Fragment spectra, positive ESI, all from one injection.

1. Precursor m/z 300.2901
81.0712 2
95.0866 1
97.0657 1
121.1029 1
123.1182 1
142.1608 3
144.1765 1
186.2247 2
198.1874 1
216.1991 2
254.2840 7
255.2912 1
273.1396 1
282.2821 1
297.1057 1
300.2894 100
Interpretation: Likely formula C18H37NO2 ([M+H]+, ion C18H38NO2+). Confidence 0.78. Elutes at 266 s.
Possible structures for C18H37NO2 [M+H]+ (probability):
2-(hexylamino)dodecanoic acid, CCCCCCCCCCC(NCCCCCC)C(=O)O 0.13
2-(octylamino)decanoic acid, CCCCCCCCNC(CCCCCCCC)C(=O)O 0.11
CCCCCCCCCCCCNC(C(=O)O)C(C)CC 0.10
CCCCCCNCCCCCCCCCCCC(=O)O (in silico) 0.08
none of these 0.58
Peaks:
81.0712: C6H9+
95.0866: C7H11+
97.0657: C6H9O+
121.1029: C9H13+
123.1182: C9H15+
142.1608: C9H20N+
144.1765: C9H22N+
198.1874: C12H24NO+
254.2840: C17H36N+
282.2821: C18H36NO+
300.2894: C18H38NO2+ precursor

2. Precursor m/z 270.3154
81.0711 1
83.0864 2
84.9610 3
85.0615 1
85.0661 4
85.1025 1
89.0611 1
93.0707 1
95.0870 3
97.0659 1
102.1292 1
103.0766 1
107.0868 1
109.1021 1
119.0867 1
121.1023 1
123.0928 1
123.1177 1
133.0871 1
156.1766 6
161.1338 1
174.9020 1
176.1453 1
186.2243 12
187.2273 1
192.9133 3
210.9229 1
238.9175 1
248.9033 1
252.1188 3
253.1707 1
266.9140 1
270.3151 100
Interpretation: Ion formula C18H40N+; adduct and structure open. Elutes at 266 s.

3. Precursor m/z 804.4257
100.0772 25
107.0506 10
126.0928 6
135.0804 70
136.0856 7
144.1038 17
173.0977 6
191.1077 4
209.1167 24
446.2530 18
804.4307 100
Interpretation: By mass alone: 144.1038 C7H14NO2+, 126.0928 C7H12NO+, 107.0506 C7H7O+, 100.0772 C5H10NO+. No formula scored well. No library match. Elutes at 265 s.

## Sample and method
Organism or sample type: Homo sapiens
MS platform: Q Exactive
Study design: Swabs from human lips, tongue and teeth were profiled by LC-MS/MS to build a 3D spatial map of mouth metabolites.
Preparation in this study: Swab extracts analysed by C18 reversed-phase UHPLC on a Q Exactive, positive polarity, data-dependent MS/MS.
Material: mouth swab
Method: C18 RP-UHPLC, Q Exactive, positive mode
Data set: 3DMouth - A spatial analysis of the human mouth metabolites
